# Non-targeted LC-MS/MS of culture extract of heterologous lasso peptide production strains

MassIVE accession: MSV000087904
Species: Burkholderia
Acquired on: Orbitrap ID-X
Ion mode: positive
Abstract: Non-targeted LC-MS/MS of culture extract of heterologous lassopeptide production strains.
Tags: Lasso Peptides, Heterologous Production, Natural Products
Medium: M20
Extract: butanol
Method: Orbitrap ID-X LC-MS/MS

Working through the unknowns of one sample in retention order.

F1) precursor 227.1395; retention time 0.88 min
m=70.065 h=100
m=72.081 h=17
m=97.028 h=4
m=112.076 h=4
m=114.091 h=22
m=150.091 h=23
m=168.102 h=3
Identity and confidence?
Ion C11H19N2O3+, likely [M+H]+ of C11H18N2O3; structure open.
Annotated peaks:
  150.091 C9H12NO+ (loss of C2H7NO2)
  114.091 C6H12NO+ (loss of C5H7NO2)
  97.028 C5H5O2+ (loss of C6H14N2O)
  72.081 C4H10N+ (loss of C7H9NO3)
  70.065 C4H8N+ (loss of C7H11NO3)

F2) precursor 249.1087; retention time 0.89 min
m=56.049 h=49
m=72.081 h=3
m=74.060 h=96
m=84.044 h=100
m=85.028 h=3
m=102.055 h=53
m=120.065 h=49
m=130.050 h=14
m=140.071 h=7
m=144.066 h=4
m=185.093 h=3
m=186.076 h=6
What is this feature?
[M+H]+ of C9H16N2O6, probably gamma-glutamylthreonine, CC(O)C(NC(=O)CCC(N)C(=O)O)C(=O)O. Class: Carboxylic acids and derivatives.
Ranked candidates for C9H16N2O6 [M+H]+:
  gamma-glutamylthreonine, CC(O)C(NC(=O)CCC(N)C(=O)O)C(=O)O, p=77%
  other, p=23%
Annotated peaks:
  186.076 C8H12NO4+ (loss of CH5NO2)
  144.066 C6H10NO3+ (loss of C3H7NO3)
  140.071 C7H10NO2+ (loss of C2H7NO4)
  130.050 C5H8NO3+ from *C(=O)CCC(N)C(=O)O
  120.065 C4H10NO3+ from *NC(C(=O)O)C(C)O
  102.055 C4H8NO2+ from *CCC(N)C(=O)O
  84.044 C4H6NO+ (loss of C5H11NO5)
  74.060 C3H8NO+ (loss of C6H9NO5)
  56.049 C3H6N+ (loss of C6H11NO6)

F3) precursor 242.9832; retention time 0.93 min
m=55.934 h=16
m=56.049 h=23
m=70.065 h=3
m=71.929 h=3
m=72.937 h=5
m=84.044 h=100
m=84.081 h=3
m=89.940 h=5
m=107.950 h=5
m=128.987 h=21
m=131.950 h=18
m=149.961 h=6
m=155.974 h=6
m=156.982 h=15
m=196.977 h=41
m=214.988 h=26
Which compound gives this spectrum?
Reads as iron adduct ion (FeC7H9NO5+).

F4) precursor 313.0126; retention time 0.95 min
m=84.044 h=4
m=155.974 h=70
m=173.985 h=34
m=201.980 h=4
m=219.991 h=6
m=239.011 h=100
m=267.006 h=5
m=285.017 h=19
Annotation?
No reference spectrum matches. No formula scored well. Losses from the precursor: CO to 285.017, C2H2O3 to 239.011.

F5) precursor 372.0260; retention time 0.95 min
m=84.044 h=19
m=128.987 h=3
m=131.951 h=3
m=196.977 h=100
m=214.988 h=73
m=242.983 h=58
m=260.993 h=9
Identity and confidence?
Reads as inorganic or metal-containing ion.

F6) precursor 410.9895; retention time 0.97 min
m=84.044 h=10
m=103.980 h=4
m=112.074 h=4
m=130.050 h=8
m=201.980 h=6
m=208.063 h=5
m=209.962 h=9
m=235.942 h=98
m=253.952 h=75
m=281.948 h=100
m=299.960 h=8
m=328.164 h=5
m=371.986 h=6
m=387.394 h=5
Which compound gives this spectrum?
Reads as inorganic or metal-containing ion.

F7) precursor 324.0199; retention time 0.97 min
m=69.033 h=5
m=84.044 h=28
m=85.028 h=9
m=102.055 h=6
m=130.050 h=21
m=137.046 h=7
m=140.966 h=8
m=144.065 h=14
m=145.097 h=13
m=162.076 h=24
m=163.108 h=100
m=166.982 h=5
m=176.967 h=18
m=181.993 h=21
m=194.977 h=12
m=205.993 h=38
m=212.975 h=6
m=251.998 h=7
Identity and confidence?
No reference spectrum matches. No formula scored well. Losses from the precursor: C5H7NO3 to 194.977. Low-mass fragments fit 102.055 C4H8NO2+, 85.028 C4H5O2+, 84.044 C4H6NO+, 69.033 C4H5O+.

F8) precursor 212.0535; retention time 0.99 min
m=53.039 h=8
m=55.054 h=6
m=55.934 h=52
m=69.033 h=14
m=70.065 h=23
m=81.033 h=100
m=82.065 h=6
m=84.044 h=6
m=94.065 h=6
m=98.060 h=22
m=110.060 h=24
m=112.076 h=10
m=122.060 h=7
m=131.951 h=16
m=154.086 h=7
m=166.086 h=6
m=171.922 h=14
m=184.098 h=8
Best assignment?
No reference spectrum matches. No formula scored well. Low-mass fragments fit 112.076 C6H10NO+, 110.060 C6H8NO+, 98.060 C5H8NO+, 84.044 C4H6NO+, 82.065 C5H8N+, 81.033 C5H5O+, 70.065 C4H8N+, 69.033 C4H5O+, 55.054 C4H7+, 53.039 C4H5+.

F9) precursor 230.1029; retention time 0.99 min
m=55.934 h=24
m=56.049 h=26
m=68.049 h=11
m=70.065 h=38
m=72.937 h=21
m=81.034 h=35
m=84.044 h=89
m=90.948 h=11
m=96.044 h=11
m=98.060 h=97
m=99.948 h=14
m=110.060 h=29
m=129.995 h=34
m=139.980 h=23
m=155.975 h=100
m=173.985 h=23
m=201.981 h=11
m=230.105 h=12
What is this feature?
Tentative composition C10H16NO5+.
Annotated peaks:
  230.105 C10H16NO5+ precursor
  110.060 C6H8NO+ (loss of C4H8O4)
  98.060 C5H8NO+ (loss of C5H8O4)
  96.044 C5H6NO+ (loss of C5H10O4)
  84.044 C4H6NO+ (loss of C6H10O4)
  81.034 C5H5O+ (loss of C5H11NO4)
  70.065 C4H8N+ (loss of C6H8O5)
  68.049 C4H6N+ (loss of C6H10O5)
  56.049 C3H6N+ (loss of C7H10O5)

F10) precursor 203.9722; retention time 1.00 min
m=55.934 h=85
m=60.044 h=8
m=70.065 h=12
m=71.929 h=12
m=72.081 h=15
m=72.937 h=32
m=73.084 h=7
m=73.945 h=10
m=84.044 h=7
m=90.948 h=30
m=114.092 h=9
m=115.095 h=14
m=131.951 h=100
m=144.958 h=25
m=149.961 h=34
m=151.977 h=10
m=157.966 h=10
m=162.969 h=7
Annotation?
Reads as inorganic or metal-containing ion.

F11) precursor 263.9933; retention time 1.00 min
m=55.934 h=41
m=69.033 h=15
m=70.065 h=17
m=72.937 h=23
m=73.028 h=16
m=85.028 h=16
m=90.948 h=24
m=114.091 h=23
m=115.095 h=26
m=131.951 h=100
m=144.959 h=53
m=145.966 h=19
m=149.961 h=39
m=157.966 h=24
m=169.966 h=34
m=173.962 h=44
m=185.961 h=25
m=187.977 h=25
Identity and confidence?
Reads as inorganic or metal-containing ion.

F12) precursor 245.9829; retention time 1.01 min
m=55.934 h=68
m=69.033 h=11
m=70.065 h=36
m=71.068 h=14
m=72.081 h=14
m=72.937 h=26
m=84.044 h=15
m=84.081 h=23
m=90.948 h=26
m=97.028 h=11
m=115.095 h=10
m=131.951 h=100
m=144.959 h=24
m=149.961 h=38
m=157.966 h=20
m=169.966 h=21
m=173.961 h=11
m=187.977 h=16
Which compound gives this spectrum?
Reads as inorganic or metal-containing ion.

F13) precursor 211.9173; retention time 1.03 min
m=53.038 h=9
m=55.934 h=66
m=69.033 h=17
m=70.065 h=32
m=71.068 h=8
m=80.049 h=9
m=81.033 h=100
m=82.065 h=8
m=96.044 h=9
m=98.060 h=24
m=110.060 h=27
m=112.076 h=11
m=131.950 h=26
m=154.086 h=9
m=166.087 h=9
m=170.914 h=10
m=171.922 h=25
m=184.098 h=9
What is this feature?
Reads as iron adduct ion (FeC3H5O5Cl+).

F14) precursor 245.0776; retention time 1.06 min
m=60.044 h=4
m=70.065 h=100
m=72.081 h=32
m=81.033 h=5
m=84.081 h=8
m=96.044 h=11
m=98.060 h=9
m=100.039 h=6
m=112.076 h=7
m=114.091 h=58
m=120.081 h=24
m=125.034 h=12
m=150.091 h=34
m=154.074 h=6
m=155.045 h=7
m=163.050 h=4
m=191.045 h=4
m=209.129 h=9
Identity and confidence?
Tentative composition C9H13N2O6+. Another ion of the same compound would help confirm this.
Annotated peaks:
  191.045 C9H7N2O3+ (loss of 3 H2O)
  163.050 C8H7N2O2+ (loss of CH6O4)
  155.045 C6H7N2O3+ (loss of C3H6O3)
  125.034 C5H5N2O2+ (loss of C4H8O4)
  120.081 C8H10N+ (loss of CH3NO6)
  114.091 C6H12NO+ (loss of C3HNO5)
  112.076 C6H10NO+ (loss of C3H3NO5)
  100.039 C4H6NO2+ (loss of C5H7NO4)
  98.060 C5H8NO+ (loss of C4H5NO5)
  96.044 C5H6NO+ (loss of C4H7NO5)
  84.081 C5H10N+ (loss of C4H3NO6)
  81.033 C5H5O+ (loss of C4H8N2O5)
  72.081 C4H10N+ (loss of C5H3NO6)
  70.065 C4H8N+ (loss of C5H5NO6)

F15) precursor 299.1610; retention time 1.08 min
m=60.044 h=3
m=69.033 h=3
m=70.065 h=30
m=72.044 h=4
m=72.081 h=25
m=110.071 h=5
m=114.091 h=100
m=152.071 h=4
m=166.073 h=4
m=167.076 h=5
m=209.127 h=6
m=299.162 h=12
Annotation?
Tentative composition C14H23N2O5+.
Annotated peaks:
  299.162 C14H23N2O5+ precursor
  114.091 C6H12NO+ (loss of C8H11NO4)
  72.081 C4H10N+
  70.065 C4H8N+

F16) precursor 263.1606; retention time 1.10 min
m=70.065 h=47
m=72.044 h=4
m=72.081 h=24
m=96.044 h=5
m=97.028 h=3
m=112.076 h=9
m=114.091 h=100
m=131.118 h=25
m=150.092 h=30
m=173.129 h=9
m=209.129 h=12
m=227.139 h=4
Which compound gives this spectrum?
Ion C11H23N2O5+, likely [M+H]+ of C11H22N2O5; structure open.
Annotated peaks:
  209.129 C11H17N2O2+ (loss of 3 H2O)
  173.129 C8H17N2O2+ (loss of C3H6O3)
  150.092 C9H12NO+ (loss of C2H11NO4)
  131.118 C6H15N2O+ (loss of C5H8O4)
  114.091 C6H12NO+ (loss of C5H11NO4)
  112.076 C6H10NO+ (loss of C5H13NO4)
  96.044 C5H6NO+ (loss of C6H17NO4)
  72.081 C4H10N+ (loss of C7H13NO5)
  72.044 C3H6NO+ (loss of C8H17NO4)
  70.065 C4H8N+ (loss of C7H15NO5)

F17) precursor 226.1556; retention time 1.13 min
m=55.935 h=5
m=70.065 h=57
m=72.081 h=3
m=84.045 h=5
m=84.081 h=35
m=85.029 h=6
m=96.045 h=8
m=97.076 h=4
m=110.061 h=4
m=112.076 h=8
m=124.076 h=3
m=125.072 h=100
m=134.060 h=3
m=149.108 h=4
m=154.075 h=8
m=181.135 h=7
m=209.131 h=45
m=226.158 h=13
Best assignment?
Ion C11H20N3O2+, likely [M+H]+ of C11H19N3O2; structure open.
Ranked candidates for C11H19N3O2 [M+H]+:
  NCCCCC1NC(=O)C2CCCN2C1=O, p=30%
  other, p=70%
Annotated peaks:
  125.072 C6H9N2O+ (loss of C5H11NO)
  112.076 C6H10NO+ (loss of C5H10N2O)
  97.076 C5H9N2+ (loss of C6H11NO2)
  96.045 C5H6NO+ (loss of C6H14N2O)
  85.029 C4H5O2+ (loss of C7H15N3)
  84.081 C5H10N+ (loss of C6H10N2O2)
  84.045 C4H6NO+ (loss of C7H14N2O)
  70.065 C4H8N+ (loss of C7H12N2O2)

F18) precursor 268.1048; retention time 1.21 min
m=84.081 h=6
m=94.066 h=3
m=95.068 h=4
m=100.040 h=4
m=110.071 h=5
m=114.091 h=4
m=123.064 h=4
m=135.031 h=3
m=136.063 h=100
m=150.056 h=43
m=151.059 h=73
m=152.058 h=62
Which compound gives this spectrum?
[M+H]+ of C10H13N5O4, probably Adenosine, Nc1ncnc2c1ncn2C1OC(CO)C(O)C1O.
Ranked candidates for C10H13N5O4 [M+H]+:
  Adenosine, Nc1ncnc2c1ncn2C1OC(CO)C(O)C1O, p=72%
  other, p=28%
Annotated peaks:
  152.058 C7H8N2O2+•
  136.063 C5H6N5+ protonated adenine
  110.071 C5H8N3+ (loss of C5H6N2O4)
  84.081 C5H10N+ (loss of C5H4N4O4)

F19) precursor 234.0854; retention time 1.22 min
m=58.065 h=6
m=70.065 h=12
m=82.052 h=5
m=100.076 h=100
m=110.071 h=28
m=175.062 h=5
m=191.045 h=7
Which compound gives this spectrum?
Tentative composition C9H13N3NaO3+. Another ion of the same compound would help confirm this.
Annotated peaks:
  110.071 C5H8N3+ (loss of C4H5NaO3)
  100.076 C5H10NO+ (loss of C4H3N2NaO2)
  70.065 C4H8N+ (loss of C5H5N2NaO3)
  58.065 C3H8N+ (loss of C6H5N2NaO3)

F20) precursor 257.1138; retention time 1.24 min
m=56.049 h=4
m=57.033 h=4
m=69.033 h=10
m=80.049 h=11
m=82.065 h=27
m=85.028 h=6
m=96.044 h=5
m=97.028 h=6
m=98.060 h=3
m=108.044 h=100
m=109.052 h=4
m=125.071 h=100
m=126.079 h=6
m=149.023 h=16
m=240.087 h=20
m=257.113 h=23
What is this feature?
[M+H]+ of C11H16N2O5; best candidate, uncertain: 1-(beta-Ribofuranosyl)-1,4-dihydronicotinamide, NC(=O)C1=CN(C2OC(CO)C(O)C2O)C=CC1.
Ranked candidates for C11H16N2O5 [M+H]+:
  1-(beta-Ribofuranosyl)-1,4-dihydronicotinamide, NC(=O)C1=CN(C2OC(CO)C(O)C2O)C=CC1, p=52%
  other, p=48%
Annotated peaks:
  257.113 C11H17N2O5+ precursor
  240.087 C11H14NO5+ (loss of NH3)
  149.023 C8H5O3+ (loss of C3H12N2O2)
  125.071 C6H9N2O+ (loss of C5H8O4)
  108.044 C6H6NO+ (loss of C5H11NO4)
  97.028 C5H5O2+ (loss of C6H12N2O3)
  96.044 C5H6NO+ (loss of C6H11NO4)
  85.028 C4H5O2+ (loss of C7H12N2O3)
  82.065 C5H8N+ (loss of C6H9NO5)
  80.049 C5H6N+ (loss of C6H11NO5)
  69.033 C4H5O+ (loss of C7H12N2O4)
  57.033 C3H5O+

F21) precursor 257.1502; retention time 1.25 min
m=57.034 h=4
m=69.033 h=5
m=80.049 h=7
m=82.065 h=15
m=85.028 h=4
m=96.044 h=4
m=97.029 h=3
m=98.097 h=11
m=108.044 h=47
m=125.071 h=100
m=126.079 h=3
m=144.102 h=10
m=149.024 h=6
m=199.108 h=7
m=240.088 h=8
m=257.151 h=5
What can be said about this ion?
Tentative composition C12H21N2O4+.
Annotated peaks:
  257.151 C12H21N2O4+ precursor
  199.108 C9H15N2O3+ (loss of C3H6O)
  144.102 C7H14NO2+ (loss of C5H7NO2)
  125.071 C6H9N2O+ (loss of C6H12O3)
  108.044 C6H6NO+ (loss of C6H15NO3)
  98.097 C6H12N+ (loss of C6H9NO4)
  96.044 C5H6NO+ (loss of C7H15NO3)
  82.065 C5H8N+ (loss of C7H13NO4)
  80.049 C5H6N+ (loss of C7H15NO4)
  69.033 C4H5O+ (loss of C8H16N2O3)
  57.034 C3H5O+

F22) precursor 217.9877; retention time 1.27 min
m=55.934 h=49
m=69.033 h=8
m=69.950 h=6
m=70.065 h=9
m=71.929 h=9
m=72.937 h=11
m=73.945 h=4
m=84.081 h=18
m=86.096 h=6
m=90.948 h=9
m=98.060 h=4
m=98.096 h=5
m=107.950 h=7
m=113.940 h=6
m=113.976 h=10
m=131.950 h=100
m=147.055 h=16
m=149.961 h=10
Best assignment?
Reads as inorganic or metal-containing ion.

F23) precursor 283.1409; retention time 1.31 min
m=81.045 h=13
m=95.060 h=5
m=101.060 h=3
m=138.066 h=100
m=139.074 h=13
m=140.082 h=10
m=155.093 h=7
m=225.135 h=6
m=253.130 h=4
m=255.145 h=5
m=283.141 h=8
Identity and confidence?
Ion C12H19N4O4+, likely [M+H]+ of C12H18N4O4; structure open.
Annotated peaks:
  283.141 C12H19N4O4+ precursor
  255.145 C11H19N4O3+ (loss of CO)
  253.130 C11H17N4O3+ (loss of CH2O)
  225.135 C10H17N4O2+ (loss of C2H2O2)
  155.093 C6H11N4O+ (loss of C6H8O3)
  140.082 C6H10N3O+ (loss of C6H9NO3)
  139.074 C6H9N3O+•
  138.066 C6H8N3O+ (loss of C6H11NO3)
  95.060 C5H7N2+ (loss of C7H12N2O4)
  81.045 C4H5N2+

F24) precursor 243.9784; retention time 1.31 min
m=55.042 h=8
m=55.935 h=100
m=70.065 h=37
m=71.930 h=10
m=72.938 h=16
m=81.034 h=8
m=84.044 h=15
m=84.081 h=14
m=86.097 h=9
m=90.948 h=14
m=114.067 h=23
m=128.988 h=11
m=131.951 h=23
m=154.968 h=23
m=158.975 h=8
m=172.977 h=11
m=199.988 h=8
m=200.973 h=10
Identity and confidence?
Reads as inorganic or metal-containing ion.

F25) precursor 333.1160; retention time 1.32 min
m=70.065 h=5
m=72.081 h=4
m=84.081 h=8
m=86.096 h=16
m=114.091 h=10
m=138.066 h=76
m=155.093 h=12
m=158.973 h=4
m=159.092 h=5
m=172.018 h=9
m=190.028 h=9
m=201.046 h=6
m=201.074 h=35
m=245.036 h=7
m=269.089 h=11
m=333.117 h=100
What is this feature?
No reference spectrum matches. No formula scored well. Losses from the precursor: C5H8O4 to 201.074. Low-mass fragments fit 155.093 C6H11N4O+, 138.066 C6H8N3O+, 86.096 C5H12N+, 84.081 C5H10N+, 72.081 C4H10N+, 70.065 C4H8N+.
